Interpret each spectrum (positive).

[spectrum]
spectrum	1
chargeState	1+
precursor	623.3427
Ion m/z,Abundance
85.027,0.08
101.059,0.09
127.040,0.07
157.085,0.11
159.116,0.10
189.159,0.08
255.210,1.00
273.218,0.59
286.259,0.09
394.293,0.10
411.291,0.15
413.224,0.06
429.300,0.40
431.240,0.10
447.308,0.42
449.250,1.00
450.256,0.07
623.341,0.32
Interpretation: Neutral losses: C6H8O6 to 447.308. By mass alone: 159.116 C12H15+. Eluted at 11.1 min.

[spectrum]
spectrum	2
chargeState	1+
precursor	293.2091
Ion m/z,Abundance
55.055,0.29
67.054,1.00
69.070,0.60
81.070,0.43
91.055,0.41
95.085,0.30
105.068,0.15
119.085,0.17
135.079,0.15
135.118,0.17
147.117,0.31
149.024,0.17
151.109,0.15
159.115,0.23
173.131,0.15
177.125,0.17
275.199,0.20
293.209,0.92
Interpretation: Neutral losses: H2O to 275.199. By mass alone: 173.131 C13H17+, 119.085 C9H11+, 95.085 C7H11+, 91.055 C7H7+, 81.070 C6H9+, 69.070 C5H9+, 67.054 C5H7+. Possible markers: 91.055 (benzyl or tropylium). Ranked ion formulas (unconfirmed): C16H30NaO3+, score 0.13. Eluted at 11.2 min.

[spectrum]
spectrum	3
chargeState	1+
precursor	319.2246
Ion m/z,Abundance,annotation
61.029,0.18,C2H5O2+
81.069,0.21,C6H9+
93.072,0.23,
95.085,0.16,C7H11+
96.057,0.12,
109.099,0.16,
121.100,0.12,C9H13+
123.116,0.26,C9H15+
139.072,0.15,C6H12NaO2+
145.099,0.27,
177.159,0.12,
191.140,0.14,C11H20NaO+
201.165,0.19,
205.160,0.13,
219.172,0.29,C13H24NaO+
254.865,0.21,
256.995,0.14,
319.225,1.00,C18H32NaO3+ precursor
Interpretation: Tentative composition C18H32NaO3+. Estimated probability 0.66. Eluted at 11.2 min.

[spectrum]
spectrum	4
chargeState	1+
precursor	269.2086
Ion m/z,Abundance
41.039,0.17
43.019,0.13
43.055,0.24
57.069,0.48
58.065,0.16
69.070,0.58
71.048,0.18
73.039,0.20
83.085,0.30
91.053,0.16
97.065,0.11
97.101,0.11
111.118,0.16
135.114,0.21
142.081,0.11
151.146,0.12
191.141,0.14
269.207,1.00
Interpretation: By mass alone: 97.101 C7H13+, 83.085 C6H11+, 69.070 C5H9+, 58.065 C3H8N+, 57.069 C4H9+, 41.039 C3H5+. Eluted at 11.2 min.

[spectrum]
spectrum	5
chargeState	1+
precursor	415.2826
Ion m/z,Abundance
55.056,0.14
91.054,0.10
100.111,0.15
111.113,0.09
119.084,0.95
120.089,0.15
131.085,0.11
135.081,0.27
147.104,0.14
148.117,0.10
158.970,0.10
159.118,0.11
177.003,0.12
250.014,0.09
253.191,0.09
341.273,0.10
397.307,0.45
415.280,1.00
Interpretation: By mass alone: 135.081 C9H11O+, 131.085 C10H11+, 100.111 C6H14N+, 91.054 C7H7+. Eluted at 11.4 min.

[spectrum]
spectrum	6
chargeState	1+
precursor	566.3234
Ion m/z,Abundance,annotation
86.096,0.11,C5H12N+
104.107,1.00,C5H14NO+
507.247,0.79,C25H41NaO7P+
508.250,0.08,
566.321,0.61,C28H50NNaO7P+ precursor
Interpretation: Probably LPC 20:4, C28H50NO7P, as [M+Na]+. Estimated probability 0.89. Eluted at 11.7 min.

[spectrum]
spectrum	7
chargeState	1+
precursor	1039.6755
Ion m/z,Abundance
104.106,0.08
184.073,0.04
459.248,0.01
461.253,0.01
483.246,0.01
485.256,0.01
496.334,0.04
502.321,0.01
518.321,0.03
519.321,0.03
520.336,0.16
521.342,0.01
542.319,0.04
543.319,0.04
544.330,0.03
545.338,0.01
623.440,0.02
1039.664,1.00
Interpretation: Tentative composition C52H101N2O14P2+. A better scan would help confirm this. Eluted at 11.7 min.

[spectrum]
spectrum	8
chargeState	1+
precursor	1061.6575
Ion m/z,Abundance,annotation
104.107,0.19,C5H14NO+
252.031,0.02,
483.244,0.06,
496.339,0.04,
497.348,0.01,
507.241,0.02,
518.320,0.07,
519.321,0.05,
530.321,0.01,
542.319,0.22,
548.295,0.02,
566.326,0.06,
623.432,0.02,
977.509,0.02,
993.317,0.02,
993.565,0.02,
1016.667,0.01,
1061.649,1.00,C52H100N2NaO14P2+ precursor
Interpretation: Tentative composition C52H100N2NaO14P2+. Another ion of the same compound would help confirm this. Estimated probability 0.84. Eluted at 11.7 min.

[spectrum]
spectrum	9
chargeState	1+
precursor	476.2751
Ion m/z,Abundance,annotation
43.018,0.09,C2H3O+
57.069,0.13,C4H9+
69.071,0.15,C5H9+
83.084,0.12,
95.084,0.11,C7H11+
97.101,0.14,C7H13+
104.104,0.09,
121.098,0.11,
125.095,0.09,C8H13O+
174.104,0.09,
313.272,0.25,C19H37O3+
365.167,0.10,
411.837,0.08,
415.221,0.24,C19H37NaO6P+
431.343,0.11,
433.231,1.00,C19H39NaO7P+
440.358,0.10,
476.278,0.43,C21H44NNaO7P+ precursor
Interpretation: Probably LPE 16:0, C21H44NO7P, as [M+Na]+. Estimated probability 0.81. Eluted at 11.8 min.

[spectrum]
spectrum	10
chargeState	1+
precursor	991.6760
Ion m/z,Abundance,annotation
104.107,0.05,C5H14NO+
184.073,0.03,C5H15NO4P+
496.339,0.22,
497.343,0.03,
518.321,0.01,
599.439,0.02,C29H64N2O8P+
991.671,1.00,C48H101N2O14P2+ precursor
Interpretation: Tentative composition C48H101N2O14P2+. Estimated probability 0.82. Eluted at 11.9 min.

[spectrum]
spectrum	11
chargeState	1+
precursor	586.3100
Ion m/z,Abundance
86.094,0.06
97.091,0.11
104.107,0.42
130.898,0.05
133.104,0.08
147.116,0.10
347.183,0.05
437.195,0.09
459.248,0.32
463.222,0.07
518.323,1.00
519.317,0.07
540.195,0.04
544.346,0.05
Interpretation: By mass alone: 147.116 C11H15+, 104.107 C5H14NO+. Possible markers: 104.107 (choline). Eluted at 11.9 min.

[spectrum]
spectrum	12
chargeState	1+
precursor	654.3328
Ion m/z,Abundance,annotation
184.072,0.04,C5H15NO4P+
518.317,0.05,C26H50NO5P2+
581.242,0.27,C29H43O8P2+
637.306,1.00,C33H51O8P2+
638.309,0.13,
Interpretation: Tentative composition C33H54NO8P2+. This spectrum alone may not be enough to confirm it. Estimated probability 0.66. Eluted at 12.0 min.
Structure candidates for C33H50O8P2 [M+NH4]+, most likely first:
- CC(C)(C)c1ccc(OP2(=O)OCC3(CO2)COP(=O)(Oc2ccc(C(C)(C)C)cc2C(C)(C)C)OC3)c(C(C)(C)C)c1, p=0.34
- not listed, p=0.66

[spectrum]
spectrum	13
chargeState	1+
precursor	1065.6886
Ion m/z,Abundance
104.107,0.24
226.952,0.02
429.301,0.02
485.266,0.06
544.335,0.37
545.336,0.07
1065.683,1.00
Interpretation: Ion formula C52H104N2NaO14P2+; adduct and structure open. A better scan would help confirm this. Eluted at 12.0 min.

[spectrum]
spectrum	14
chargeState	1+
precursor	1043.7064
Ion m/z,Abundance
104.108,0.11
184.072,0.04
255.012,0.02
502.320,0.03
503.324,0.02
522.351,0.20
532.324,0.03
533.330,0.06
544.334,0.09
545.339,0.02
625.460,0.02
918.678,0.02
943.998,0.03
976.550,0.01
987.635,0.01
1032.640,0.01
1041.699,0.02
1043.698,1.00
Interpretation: Ion formula C52H105N2O14P2+; adduct and structure open. A better scan would help confirm this. Eluted at 12.0 min.

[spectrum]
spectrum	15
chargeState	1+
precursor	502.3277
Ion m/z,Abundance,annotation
57.071,0.05,
86.096,0.14,C5H12N+
88.111,0.05,
97.102,0.04,C7H13+
104.107,0.67,C5H14NO+
146.977,0.05,
157.100,0.05,C12H13+
379.287,0.05,
428.221,0.06,
443.251,1.00,C21H41NaO6P+
444.253,0.09,
467.347,0.07,
Interpretation: Likely formula C24H50NO6P ([M+Na]+, ion C24H50NNaO6P+). Estimated probability 0.94. Eluted at 12.1 min.

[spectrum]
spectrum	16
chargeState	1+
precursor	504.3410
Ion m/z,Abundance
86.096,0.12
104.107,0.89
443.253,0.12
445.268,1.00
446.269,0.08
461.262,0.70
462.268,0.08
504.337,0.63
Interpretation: Neutral losses: C3H9N to 445.268. By mass alone: 104.107 C5H14NO+, 86.096 C5H12N+. Possible markers: 104.107 (choline). Eluted at 12.1 min.

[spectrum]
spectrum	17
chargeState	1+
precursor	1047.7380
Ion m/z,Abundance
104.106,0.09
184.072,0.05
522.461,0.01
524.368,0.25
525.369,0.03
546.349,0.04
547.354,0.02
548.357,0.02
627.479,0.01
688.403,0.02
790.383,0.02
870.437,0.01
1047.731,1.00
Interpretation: Ion formula C52H109N2O14P2+; adduct and structure open. Another ion of the same compound would help confirm this. Eluted at 12.3 min.

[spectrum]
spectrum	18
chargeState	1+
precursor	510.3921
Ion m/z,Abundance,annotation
46.067,0.06,
86.097,0.11,C5H12N+
104.107,1.00,C5H14NO+
105.112,0.04,
125.000,0.06,C2H6O4P+
184.072,0.05,
413.808,0.05,
510.391,0.78,C26H57NO6P+ precursor
Interpretation: Probably LPC O-18:0, C26H56NO6P, as [M+H]+. Another ion of the same compound would help confirm this. Estimated probability 0.78. Eluted at 12.6 min.

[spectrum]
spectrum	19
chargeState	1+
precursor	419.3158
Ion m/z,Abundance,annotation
43.055,0.14,C3H7+
57.070,0.51,C4H9+
71.086,1.00,C5H11+
85.101,0.59,C6H13+
149.023,0.53,C8H5O3+
Interpretation: Likely formula C26H42O4 ([M+H]+, ion C26H43O4+). Estimated probability 0.97. Eluted at 12.9 min.
Structure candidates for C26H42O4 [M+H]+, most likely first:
- Diisononyl phthalate, CC(C)CCCCCCOC(=O)c1ccccc1C(=O)OCCCCCCC(C)C, p=0.30
- Bis(3,5,5-trimethylhexyl) phthalate, CC(CCOC(=O)c1ccccc1C(=O)OCCC(C)CC(C)(C)C)CC(C)(C)C, p=0.05
- bis(2,4-dimethylheptyl) benzene-1,2-dicarboxylate, CCCC(C)CC(C)COC(=O)c1ccccc1C(=O)OCC(C)CC(C)CCC, p=0.03
- not listed, p=0.62

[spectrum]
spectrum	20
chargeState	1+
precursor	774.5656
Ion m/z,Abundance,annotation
184.072,1.00,C5H15NO4P+
756.553,0.99,C42H79NO8P+
757.553,0.23,
774.563,0.05,C42H81NO9P+ precursor
Interpretation: Likely formula C42H80NO9P ([M+H]+, ion C42H81NO9P+). Class: Glycerophospholipids. Estimated probability 0.79. Eluted at 13.0 min.

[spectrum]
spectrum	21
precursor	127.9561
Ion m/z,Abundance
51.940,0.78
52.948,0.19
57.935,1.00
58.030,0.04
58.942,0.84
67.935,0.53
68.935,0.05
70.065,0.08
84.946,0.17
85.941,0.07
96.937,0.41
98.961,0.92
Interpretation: Likely inorganic or metal-containing ion. Estimated probability 0.80. Eluted at 13.2 min.

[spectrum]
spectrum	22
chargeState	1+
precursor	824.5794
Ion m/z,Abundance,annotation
146.982,0.05,
184.073,0.78,C5H15NO4P+
765.501,0.08,
806.565,1.00,C46H81NO8P+
807.570,0.19,
824.576,0.49,C46H83NO9P+ precursor
Interpretation: Probably PC 38:5;O, C46H82NO9P, as [M+H]+. Estimated probability 0.87. Eluted at 13.3 min.

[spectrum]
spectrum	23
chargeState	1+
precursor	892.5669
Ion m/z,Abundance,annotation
86.096,0.13,C5H12N+
324.995,0.06,
641.512,0.05,
765.503,0.14,
824.574,1.00,
825.578,0.22,
892.566,0.28,C47H84NNaO11P+ precursor
Interpretation: Tentative composition C47H84NNaO11P+. Another ion of the same compound would help confirm this. Estimated probability 0.53. Eluted at 13.4 min.

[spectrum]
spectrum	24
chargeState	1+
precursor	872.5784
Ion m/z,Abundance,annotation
86.095,0.04,
107.083,0.01,
146.977,0.02,
191.105,0.01,
638.458,0.01,
689.515,0.05,
697.522,0.02,
746.460,0.01,
769.545,0.01,
770.466,0.01,
804.531,0.01,
813.504,0.20,C45H75NaO9P+
814.504,0.02,
823.685,0.01,
840.889,0.02,
845.547,0.01,
855.617,0.01,
872.575,1.00,C48H84NNaO9P+ precursor
Interpretation: Probably PC 40:6;O, C48H84NO9P, as [M+Na]+. Another ion of the same compound would help confirm this. Estimated probability 0.75. Eluted at 13.4 min.

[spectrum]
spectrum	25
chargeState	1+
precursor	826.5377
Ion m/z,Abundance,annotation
86.096,0.06,C5H12N+
125.002,0.01,
146.982,0.02,C2H5NaO4P+
184.072,0.14,
524.376,0.01,
643.467,0.07,
644.464,0.01,
711.542,0.01,
767.458,0.17,C43H69NaO8P+
768.465,0.02,
780.495,0.01,C44H72NNaO7P+
795.486,0.01,
802.535,0.01,
808.464,0.01,
808.583,0.17,
809.589,0.02,
816.995,0.01,
826.534,1.00,C46H78NNaO8P+ precursor
Interpretation: Probably PC 38:7, C46H78NO8P, as [M+Na]+. Another ion of the same compound would help confirm this. Estimated probability 0.76. Eluted at 13.7 min.

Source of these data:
Source: Homo sapiens
Instrument: 6545 Q-TOF LC/MS
Study: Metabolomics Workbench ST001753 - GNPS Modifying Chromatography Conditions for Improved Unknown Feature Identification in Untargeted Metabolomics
